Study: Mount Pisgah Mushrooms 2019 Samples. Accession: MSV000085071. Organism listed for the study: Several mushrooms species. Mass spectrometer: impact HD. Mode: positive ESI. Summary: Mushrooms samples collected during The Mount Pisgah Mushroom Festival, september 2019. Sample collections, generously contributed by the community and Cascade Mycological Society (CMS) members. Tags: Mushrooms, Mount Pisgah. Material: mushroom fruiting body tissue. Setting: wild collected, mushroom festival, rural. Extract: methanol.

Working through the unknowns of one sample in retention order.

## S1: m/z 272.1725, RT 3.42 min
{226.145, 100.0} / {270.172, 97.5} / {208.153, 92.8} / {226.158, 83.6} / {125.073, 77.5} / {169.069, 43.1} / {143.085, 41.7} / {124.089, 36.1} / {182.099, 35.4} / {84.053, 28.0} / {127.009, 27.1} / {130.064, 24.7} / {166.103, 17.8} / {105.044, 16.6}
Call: Small ions: 105.044 C6H5N2+.

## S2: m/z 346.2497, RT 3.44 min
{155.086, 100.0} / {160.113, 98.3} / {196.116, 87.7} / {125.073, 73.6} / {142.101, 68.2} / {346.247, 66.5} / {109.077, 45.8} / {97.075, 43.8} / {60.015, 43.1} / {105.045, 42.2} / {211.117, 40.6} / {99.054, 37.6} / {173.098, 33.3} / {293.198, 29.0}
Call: Small ions: 160.113 C11H14N+, 155.086 C12H11+, 97.075 C5H9N2+.

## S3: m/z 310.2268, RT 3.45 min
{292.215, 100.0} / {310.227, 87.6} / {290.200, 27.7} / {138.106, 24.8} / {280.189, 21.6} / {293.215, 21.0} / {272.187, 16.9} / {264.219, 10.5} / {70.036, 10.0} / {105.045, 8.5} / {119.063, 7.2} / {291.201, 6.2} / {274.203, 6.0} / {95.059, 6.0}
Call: Precursor loses H2O to 292.215. Small ions: 105.045 C6H5N2+.

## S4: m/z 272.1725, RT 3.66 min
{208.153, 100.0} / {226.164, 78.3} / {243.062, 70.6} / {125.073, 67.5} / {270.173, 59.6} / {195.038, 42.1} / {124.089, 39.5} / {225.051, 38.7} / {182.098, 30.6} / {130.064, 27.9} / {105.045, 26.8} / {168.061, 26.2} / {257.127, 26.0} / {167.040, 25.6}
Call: Small ions: 105.045 C6H5N2+.

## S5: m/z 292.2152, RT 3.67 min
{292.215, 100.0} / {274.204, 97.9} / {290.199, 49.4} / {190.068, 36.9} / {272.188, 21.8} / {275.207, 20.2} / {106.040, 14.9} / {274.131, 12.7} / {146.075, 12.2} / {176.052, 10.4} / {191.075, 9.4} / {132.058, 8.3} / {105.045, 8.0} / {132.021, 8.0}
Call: Precursor loses H2O to 274.204.

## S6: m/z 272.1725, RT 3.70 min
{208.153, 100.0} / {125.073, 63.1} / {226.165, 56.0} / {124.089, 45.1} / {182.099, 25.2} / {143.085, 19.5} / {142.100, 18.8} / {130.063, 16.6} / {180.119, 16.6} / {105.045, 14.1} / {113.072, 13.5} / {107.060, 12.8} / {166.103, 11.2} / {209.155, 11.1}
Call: Small ions: 107.060 C6H7N2+, 105.045 C6H5N2+.

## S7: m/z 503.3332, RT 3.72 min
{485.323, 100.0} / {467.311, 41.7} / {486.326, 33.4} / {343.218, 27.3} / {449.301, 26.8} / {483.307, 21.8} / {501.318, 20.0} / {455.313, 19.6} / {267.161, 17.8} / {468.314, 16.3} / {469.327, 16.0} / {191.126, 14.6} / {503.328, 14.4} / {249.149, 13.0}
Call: Precursor loses H2O to 485.323, 2 H2O to 467.311, 3 H2O to 449.301.

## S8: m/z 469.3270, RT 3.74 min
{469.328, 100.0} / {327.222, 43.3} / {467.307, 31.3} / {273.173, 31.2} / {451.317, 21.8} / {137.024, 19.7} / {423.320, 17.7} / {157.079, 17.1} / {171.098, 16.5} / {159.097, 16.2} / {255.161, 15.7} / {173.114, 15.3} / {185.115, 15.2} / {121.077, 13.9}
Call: Precursor loses H2O to 451.317, CH2O2 to 423.320.

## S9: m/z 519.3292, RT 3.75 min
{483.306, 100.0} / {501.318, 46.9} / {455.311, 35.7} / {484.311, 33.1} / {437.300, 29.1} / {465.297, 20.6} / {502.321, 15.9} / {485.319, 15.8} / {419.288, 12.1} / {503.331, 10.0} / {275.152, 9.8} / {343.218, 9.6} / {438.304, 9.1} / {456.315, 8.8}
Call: Precursor loses H2O to 501.318, 2 H2O to 483.306, 3 H2O to 465.297, CH2O2 + H2O to 455.311.

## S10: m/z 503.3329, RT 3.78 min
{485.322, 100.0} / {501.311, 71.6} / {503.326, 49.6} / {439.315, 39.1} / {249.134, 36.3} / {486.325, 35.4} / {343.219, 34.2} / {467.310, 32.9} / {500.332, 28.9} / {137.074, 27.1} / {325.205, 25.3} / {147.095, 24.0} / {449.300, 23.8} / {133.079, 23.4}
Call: Precursor loses H2O to 485.322, 2 H2O to 467.310, 3 H2O to 449.300, CH2O2 + H2O to 439.315.

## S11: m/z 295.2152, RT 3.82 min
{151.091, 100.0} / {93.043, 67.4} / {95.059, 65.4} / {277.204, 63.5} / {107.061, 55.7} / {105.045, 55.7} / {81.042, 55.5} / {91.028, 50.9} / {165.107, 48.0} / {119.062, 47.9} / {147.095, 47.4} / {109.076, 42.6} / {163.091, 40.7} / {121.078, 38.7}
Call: Precursor loses H2O to 277.204. Small ions: 109.076 C6H9N2+, 107.061 C6H7N2+, 105.045 C6H5N2+.

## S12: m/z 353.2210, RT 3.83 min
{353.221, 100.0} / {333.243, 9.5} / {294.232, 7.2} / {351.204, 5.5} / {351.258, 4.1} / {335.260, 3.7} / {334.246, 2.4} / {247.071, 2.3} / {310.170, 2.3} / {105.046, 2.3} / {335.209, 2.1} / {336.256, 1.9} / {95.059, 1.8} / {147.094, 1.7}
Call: Ion formula probably C20H30N2NaO2+. This scan alone may not settle the call.

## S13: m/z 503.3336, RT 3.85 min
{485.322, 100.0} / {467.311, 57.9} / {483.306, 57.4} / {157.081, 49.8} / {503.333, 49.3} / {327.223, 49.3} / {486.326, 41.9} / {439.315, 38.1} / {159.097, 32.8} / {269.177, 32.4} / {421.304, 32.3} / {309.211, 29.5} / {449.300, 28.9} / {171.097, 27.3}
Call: Precursor loses H2O to 485.322, 2 H2O to 467.311, 3 H2O to 449.300, CH2O2 + H2O to 439.315.

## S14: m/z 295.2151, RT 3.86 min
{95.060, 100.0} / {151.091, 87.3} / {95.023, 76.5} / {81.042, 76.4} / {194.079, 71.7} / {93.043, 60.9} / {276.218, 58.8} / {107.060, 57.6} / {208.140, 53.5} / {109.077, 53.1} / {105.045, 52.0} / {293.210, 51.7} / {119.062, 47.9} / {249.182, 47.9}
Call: Small ions: 107.060 C6H7N2+, 105.045 C6H5N2+, 95.060 C5H7N2+.

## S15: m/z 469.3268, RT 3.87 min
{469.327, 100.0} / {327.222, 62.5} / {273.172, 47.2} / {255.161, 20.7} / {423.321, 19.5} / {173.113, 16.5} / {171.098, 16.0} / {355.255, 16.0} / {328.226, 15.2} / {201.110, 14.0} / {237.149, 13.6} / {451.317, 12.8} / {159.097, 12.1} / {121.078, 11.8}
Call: Precursor loses H2O to 451.317, CH2O2 to 423.321.

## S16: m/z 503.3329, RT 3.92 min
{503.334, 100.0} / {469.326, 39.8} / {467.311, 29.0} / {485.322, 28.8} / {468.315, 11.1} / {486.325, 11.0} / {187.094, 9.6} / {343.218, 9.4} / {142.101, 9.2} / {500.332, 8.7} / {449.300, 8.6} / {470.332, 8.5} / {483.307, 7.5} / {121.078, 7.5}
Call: Precursor loses H2O to 485.322, 2 H2O to 467.311, 3 H2O to 449.300.

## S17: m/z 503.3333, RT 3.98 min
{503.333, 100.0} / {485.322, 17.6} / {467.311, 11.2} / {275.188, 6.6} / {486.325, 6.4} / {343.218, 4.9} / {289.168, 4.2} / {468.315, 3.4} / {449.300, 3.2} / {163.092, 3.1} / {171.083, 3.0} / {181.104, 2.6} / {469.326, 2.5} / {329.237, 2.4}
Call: Precursor loses H2O to 485.322, 2 H2O to 467.311, 3 H2O to 449.300.

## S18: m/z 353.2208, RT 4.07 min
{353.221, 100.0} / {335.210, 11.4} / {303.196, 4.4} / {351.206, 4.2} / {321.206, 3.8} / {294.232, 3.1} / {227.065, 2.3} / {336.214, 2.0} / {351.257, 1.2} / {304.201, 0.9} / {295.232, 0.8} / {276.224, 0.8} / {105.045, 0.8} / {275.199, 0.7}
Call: Ion formula probably C20H30N2NaO2+. This scan alone may not settle the call.

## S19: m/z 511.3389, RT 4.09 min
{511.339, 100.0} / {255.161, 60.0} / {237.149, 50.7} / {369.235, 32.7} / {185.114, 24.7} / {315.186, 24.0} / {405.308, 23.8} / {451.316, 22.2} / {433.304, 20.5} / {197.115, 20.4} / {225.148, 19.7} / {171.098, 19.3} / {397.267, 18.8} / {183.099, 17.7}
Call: Precursor loses C2H4O2 to 451.316.

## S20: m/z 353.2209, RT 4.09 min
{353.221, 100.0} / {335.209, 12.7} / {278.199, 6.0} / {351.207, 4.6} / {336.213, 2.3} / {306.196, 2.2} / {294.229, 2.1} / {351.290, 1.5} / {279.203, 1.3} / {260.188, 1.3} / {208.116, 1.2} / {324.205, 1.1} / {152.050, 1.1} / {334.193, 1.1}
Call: Ion formula probably C20H30N2NaO2+. This scan alone may not settle the call.
Assigned peaks: 152.050 C11H6N+; 335.209 C20H28N2NaO+; 353.221 precursor

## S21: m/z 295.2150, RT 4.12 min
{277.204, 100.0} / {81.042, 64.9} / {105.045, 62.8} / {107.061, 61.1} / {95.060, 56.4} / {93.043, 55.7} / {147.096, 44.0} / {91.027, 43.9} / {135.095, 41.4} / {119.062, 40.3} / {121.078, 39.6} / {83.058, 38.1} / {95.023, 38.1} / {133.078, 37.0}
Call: Precursor loses H2O to 277.204. Small ions: 105.045 C6H5N2+, 95.060 C5H7N2+.

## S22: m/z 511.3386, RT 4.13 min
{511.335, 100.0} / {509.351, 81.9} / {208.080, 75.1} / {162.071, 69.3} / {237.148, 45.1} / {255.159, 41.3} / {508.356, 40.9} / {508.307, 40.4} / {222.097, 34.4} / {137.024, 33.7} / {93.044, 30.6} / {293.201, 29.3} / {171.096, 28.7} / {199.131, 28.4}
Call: Unassigned.

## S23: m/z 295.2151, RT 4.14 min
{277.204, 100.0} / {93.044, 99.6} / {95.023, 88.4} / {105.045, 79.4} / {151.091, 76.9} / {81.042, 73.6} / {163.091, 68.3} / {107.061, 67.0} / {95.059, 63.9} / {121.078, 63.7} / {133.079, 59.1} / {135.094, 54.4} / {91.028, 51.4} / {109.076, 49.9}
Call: Precursor loses H2O to 277.204. Small ions: 109.076 C6H9N2+, 95.023 C4H3N2O+.

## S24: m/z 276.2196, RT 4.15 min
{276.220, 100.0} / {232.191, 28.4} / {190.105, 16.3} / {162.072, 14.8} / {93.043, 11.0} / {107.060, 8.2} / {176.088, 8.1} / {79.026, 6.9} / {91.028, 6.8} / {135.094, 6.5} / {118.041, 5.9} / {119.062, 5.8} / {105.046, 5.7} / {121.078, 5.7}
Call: Small ions: 107.060 C6H7N2+.

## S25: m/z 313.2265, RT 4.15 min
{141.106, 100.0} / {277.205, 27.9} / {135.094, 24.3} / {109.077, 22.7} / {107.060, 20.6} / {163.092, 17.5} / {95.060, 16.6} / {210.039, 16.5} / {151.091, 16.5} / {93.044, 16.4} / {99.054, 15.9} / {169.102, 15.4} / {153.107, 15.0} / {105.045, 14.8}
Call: Precursor loses 2 H2O to 277.205. Small ions: 109.077 C6H9N2+, 107.060 C6H7N2+, 105.045 C6H5N2+, 95.060 C5H7N2+, 93.044 C5H5N2+.

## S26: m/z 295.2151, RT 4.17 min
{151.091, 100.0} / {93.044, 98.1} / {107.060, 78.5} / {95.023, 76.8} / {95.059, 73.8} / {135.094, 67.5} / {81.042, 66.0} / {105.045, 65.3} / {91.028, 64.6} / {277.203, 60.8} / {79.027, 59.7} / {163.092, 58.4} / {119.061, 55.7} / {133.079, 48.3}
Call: Precursor loses H2O to 277.203. Small ions: 107.060 C6H7N2+, 105.045 C6H5N2+.

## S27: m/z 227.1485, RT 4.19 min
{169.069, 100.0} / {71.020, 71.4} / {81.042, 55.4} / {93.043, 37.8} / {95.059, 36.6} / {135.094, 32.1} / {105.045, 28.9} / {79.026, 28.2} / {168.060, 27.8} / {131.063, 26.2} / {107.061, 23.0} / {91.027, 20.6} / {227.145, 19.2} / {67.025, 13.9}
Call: Not annotated.

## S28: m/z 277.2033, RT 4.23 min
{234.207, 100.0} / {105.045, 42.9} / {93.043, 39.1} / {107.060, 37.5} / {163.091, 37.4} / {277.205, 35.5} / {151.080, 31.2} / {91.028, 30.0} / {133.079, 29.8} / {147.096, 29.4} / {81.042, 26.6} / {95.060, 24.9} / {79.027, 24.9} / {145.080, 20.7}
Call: Small ions: 107.060 C6H7N2+, 105.045 C6H5N2+, 95.060 C5H7N2+.

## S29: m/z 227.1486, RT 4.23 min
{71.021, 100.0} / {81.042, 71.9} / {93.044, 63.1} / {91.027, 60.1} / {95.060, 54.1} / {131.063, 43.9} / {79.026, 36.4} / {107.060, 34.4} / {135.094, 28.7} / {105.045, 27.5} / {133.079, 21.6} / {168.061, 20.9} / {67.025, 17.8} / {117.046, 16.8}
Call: Small ions: 107.060 C6H7N2+, 95.060 C5H7N2+.
